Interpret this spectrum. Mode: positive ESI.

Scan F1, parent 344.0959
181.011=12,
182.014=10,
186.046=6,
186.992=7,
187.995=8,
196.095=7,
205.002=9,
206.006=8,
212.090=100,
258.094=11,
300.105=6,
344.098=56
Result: Ranked ion formulas (unconfirmed): C12H19NNaO9+ 0.36. RT 936 s.

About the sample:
Study organism: Solanum lycopersicum
Instrument: Q Exactive
Extract: methanol-water (1:1)
Method: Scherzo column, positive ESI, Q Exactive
Material: soil
Project: Tomato Endophyte Positive Mode
